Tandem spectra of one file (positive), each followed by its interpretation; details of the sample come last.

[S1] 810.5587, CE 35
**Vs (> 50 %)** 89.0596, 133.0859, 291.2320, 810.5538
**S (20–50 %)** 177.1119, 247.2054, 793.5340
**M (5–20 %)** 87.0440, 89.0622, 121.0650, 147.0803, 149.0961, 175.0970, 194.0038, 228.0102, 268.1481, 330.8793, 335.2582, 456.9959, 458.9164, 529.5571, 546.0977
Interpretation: Best ion formula, uncertain: C41H80NO14+. Estimated probability 0.80. Eluted at 2.1 min.
Annotated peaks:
  87.0440 = C4H7O2+
  89.0596 = C4H9O2+
  121.0650 = C8H9O+
  147.0803 = C10H11O+
  149.0961 = C10H13O+
  175.0970 = C8H15O4+
  177.1119 = C8H17O4+
  247.2054 = C17H27O+
  291.2320 = C19H31O2+
  335.2582 = C21H35O3+
  793.5340 = C41H77O14+ (NH3 lost)
  810.5538 = C41H80NO14+ precursor

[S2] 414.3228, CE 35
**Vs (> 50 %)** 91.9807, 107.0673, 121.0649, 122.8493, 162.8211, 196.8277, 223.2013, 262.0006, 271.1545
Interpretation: Best ion formula, uncertain: C23H44NO5+. This scan alone may not settle the call. Eluted at 2.1 min.

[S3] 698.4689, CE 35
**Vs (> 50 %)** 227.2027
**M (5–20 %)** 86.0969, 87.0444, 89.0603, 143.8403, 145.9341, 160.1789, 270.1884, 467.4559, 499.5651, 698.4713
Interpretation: By mass alone: 89.0603 C4H9O2+, 87.0444 C4H7O2+, 86.0969 C5H12N+. No confident formula. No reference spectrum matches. Eluted at 2.1 min.

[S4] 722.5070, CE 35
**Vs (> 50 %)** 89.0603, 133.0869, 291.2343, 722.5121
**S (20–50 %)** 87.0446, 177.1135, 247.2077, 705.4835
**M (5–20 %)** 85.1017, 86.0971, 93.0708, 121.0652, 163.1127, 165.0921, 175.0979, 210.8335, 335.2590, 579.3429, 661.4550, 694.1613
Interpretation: By mass alone: 121.0652 C8H9O+, 89.0603 C4H9O2+, 87.0446 C4H7O2+, 86.0971 C5H12N+, 85.1017 C6H13+. No confident formula. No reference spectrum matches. Eluted at 2.1 min.

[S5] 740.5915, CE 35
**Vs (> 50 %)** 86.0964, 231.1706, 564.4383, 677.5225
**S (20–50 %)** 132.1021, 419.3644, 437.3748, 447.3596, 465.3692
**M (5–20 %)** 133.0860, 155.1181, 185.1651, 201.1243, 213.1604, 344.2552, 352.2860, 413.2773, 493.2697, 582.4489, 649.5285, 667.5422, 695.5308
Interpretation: Losses from the precursor: C2H7N to 695.5308. By mass alone: 155.1181 C8H15N2O+, 132.1021 C6H14NO2+, 86.0964 C5H12N+. No confident formula. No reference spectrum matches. Eluted at 2.2 min.

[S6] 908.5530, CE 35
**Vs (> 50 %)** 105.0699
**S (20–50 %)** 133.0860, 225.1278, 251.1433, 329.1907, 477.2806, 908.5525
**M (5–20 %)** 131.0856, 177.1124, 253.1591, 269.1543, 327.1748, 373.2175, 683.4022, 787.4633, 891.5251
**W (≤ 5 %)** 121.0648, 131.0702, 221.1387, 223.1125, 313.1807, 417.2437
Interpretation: By mass alone: 131.0856 C10H11+, 105.0699 C8H9+. No confident formula. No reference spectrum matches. Eluted at 2.1 min.

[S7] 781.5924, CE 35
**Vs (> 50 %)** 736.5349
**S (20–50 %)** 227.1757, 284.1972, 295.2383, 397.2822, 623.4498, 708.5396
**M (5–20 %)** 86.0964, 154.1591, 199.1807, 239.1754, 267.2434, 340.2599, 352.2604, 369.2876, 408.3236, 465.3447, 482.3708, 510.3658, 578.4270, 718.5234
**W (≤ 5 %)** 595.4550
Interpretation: Losses from the precursor: C2H7N to 736.5349. By mass alone: 154.1591 C10H20N+, 86.0964 C5H12N+. No confident formula. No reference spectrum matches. Eluted at 2.1 min.

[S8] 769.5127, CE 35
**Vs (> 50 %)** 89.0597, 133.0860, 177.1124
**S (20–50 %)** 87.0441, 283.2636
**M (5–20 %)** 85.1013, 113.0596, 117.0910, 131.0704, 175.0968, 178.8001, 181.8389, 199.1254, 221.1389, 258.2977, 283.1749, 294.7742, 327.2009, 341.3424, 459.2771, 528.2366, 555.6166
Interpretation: By mass alone: 131.0704 C6H11O3+, 117.0910 C6H13O2+, 113.0596 C6H9O2+, 89.0597 C4H9O2+, 87.0441 C4H7O2+, 85.1013 C6H13+. No confident formula. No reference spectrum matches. The spectrum may be mixed. Eluted at 2.2 min.

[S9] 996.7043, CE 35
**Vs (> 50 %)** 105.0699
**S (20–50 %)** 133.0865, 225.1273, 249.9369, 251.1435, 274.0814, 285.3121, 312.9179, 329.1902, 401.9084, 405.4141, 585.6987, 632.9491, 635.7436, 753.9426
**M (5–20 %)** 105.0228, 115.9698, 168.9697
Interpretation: By mass alone: 105.0699 C8H9+. No confident formula. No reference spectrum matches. The spectrum may be mixed. Eluted at 2.1 min.

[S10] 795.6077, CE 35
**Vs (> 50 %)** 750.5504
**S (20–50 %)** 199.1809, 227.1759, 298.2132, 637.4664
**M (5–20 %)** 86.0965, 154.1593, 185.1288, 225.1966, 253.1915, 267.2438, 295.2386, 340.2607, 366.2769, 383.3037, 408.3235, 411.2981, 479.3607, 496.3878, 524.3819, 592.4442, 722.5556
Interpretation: Losses from the precursor: C2H7N to 750.5504. By mass alone: 154.1593 C10H20N+, 86.0965 C5H12N+. No confident formula. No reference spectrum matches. Eluted at 2.1 min.

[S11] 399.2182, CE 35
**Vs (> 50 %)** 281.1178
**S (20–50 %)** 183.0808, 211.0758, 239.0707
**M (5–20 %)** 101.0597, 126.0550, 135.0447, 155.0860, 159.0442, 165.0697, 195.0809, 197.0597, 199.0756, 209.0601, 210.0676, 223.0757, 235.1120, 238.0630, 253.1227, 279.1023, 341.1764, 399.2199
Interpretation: Candidate ion formulas, none certain: C24H31O5+ (90% of fragment height). Under C24H31O5+: fragment formulas: 341.1764 C21H25O4+, 281.1178 C18H17O3+, 253.1227 C17H17O2+, 239.0707 C15H11O3+, 235.1120 C17H15O+, 223.0757 C15H11O2+, 211.0758 C14H11O2+, 209.0601 C14H9O2+, 199.0756 C13H11O2+, 197.0597 C13H9O2+, 195.0809 C14H11O+, 183.0808 C13H11O+, 165.0697 C13H9+, 159.0442 C10H7O2+, 155.0860 C12H11+, 135.0447 C8H7O2+, 101.0597 C5H9O2+. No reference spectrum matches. Eluted at 2.2 min.

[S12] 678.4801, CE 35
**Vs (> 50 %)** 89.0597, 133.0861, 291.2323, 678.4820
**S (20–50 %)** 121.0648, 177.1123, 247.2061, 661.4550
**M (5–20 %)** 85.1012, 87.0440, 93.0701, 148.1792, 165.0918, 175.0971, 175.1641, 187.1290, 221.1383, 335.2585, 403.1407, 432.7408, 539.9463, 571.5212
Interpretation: [M+NH4]+ of C35H64O11; a weak lead is CCCCCCCCCc1ccc(OCCOCCOCCOCCOCCOCCOCCOCCOCCOCCO)cc1 or something close to it. Estimated probability 0.52. Eluted at 2.2 min.
Annotated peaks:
  85.1012 = C6H13+
  87.0440 = C4H7O2+
  89.0597 = C4H9O2+
  93.0701 = C7H9+
  121.0648 = C8H9O+
  165.0918 = C10H13O2+
  175.0971 = C8H15O4+
  177.1123 = C8H17O4+
  221.1383 = C10H21O5+
  247.2061 = C17H27O+
  291.2323 = C19H31O2+
  335.2585 = C21H35O3+
  661.4550 = C35H65O11+ (NH3 lost)
  678.4820 = C35H68NO11+ precursor
Structure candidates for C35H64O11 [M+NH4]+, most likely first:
  CCCCCCCCCc1ccc(OCCOCCOCCOCCOCCOCCOCCOCCOCCOCCO)cc1 17%
  CCCCCCC(C)(C)c1ccc(OCCOCCOCCOCCOCCOCCOCCOCCOCCOCCO)cc1 14%
  CC(C)CC(C)CC(C)c1ccc(OCCOCCOCCOCCOCCOCCOCCOCCOCCOCCO)cc1 6%
  not listed 63%

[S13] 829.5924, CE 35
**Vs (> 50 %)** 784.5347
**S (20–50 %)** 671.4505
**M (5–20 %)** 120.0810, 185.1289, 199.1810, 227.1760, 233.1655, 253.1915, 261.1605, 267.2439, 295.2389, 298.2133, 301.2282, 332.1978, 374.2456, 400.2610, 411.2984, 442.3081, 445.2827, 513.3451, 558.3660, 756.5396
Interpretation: Losses from the precursor: C2H7N to 784.5347. By mass alone: 120.0810 C8H10N+. No confident formula. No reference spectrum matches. Eluted at 2.1 min.

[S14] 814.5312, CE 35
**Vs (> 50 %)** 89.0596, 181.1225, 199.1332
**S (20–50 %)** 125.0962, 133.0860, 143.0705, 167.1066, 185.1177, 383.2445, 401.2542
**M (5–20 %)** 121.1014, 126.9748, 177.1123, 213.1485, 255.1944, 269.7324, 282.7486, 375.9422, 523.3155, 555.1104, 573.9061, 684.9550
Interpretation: By mass alone: 143.0705 C7H11O3+, 125.0962 C8H13O+, 121.1014 C9H13+, 89.0596 C4H9O2+. No confident formula. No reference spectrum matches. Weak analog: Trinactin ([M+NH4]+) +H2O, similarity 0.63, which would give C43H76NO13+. The spectrum may be mixed. Eluted at 2.2 min.

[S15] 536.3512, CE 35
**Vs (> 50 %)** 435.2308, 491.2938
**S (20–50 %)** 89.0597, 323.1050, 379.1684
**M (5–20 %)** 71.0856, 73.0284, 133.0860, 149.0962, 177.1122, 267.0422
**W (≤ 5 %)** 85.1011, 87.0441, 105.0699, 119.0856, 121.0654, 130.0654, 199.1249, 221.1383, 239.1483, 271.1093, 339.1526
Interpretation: Losses from the precursor: C2H7N to 491.2938. By mass alone: 149.0962 C10H13O+, 89.0597 C4H9O2+, 73.0284 C3H5O2+, 71.0856 C5H11+. No confident formula. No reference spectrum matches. Eluted at 2.1 min.

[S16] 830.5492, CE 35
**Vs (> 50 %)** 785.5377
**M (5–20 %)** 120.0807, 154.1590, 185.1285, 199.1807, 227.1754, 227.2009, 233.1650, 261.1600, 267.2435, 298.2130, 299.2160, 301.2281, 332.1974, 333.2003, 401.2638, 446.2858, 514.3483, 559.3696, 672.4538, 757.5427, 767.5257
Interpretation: By mass alone: 154.1590 C10H20N+, 120.0807 C8H10N+. No confident formula. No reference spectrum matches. Eluted at 2.1 min.

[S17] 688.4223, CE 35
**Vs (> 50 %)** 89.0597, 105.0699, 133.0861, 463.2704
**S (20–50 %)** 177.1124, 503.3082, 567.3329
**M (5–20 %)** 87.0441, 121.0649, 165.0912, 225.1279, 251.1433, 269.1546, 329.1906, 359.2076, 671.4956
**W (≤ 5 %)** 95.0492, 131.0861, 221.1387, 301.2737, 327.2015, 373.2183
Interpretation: By mass alone: 121.0649 C8H9O+, 105.0699 C8H9+, 89.0597 C4H9O2+, 87.0441 C4H7O2+. Candidate ion formulas, none certain: C35H63NO10P+ (96% of fragment height). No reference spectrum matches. The spectrum may be mixed. Eluted at 2.2 min.

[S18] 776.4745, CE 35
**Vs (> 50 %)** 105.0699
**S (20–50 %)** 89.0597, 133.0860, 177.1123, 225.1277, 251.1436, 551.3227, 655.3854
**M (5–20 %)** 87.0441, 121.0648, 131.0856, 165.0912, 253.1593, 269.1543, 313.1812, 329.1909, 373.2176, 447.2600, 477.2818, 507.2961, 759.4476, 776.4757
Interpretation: Losses from the precursor: NH3 to 759.4476. By mass alone: 131.0856 C10H11+, 121.0648 C8H9O+, 105.0699 C8H9+, 89.0597 C4H9O2+, 87.0441 C4H7O2+. No confident formula. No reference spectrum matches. Eluted at 2.1 min.

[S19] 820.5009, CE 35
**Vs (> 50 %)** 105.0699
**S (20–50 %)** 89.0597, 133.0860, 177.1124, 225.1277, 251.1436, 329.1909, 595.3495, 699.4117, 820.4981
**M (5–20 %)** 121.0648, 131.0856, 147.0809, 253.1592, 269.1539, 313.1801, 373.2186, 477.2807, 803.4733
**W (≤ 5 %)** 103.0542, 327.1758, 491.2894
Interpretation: By mass alone: 131.0856 C10H11+, 121.0648 C8H9O+, 105.0699 C8H9+, 89.0597 C4H9O2+. No confident formula. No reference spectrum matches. Eluted at 2.1 min.

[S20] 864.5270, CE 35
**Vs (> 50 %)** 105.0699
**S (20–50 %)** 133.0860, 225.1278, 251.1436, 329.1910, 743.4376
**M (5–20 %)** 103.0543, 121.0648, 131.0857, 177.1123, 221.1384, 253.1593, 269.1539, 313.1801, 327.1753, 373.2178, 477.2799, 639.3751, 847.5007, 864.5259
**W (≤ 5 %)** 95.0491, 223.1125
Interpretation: By mass alone: 131.0857 C10H11+, 121.0648 C8H9O+, 105.0699 C8H9+, 103.0543 C8H7+. No confident formula. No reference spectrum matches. Eluted at 2.1 min.

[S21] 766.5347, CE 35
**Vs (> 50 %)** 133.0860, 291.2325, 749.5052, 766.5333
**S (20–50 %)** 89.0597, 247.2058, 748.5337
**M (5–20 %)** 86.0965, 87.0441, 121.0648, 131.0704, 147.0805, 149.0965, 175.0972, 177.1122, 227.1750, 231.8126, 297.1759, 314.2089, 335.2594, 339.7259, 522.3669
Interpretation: Best ion formula, uncertain: C39H76NO13+. This scan alone may not settle the call. Estimated probability 0.75. Eluted at 2.1 min.
Annotated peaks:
  87.0441 = C4H7O2+
  89.0597 = C4H9O2+
  121.0648 = C8H9O+
  131.0704 = C6H11O3+
  147.0805 = C10H11O+
  149.0965 = C10H13O+
  175.0972 = C8H15O4+
  177.1122 = C8H17O4+
  247.2058 = C17H27O+
  291.2325 = C19H31O2+
  335.2594 = C21H35O3+
  749.5052 = C39H73O13+ (NH3 lost)
  766.5333 = C39H76NO13+ precursor

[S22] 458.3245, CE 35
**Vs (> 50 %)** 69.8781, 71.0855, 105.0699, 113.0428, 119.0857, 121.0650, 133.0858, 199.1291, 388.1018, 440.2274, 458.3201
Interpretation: Best ion formula, uncertain: C26H45NNaO4+. This ion alone may not settle the call. Estimated probability 0.71. Eluted at 2.1 min.
Annotated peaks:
  71.0855 = C5H11+
  105.0699 = C8H9+
  119.0857 = C9H11+
  121.0650 = C8H9O+
  458.3201 = C26H45NNaO4+ precursor

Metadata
Species: Homo sapiens
Instrument: Obitrap ID-X Tribrid
Study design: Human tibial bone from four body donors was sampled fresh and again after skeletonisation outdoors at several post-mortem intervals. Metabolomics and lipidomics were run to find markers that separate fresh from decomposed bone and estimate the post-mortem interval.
Material: tibial bone
Decomposition stage: Skeletonised
Clinical group: deceased body donor
Time: 219 days post-mortem
Method: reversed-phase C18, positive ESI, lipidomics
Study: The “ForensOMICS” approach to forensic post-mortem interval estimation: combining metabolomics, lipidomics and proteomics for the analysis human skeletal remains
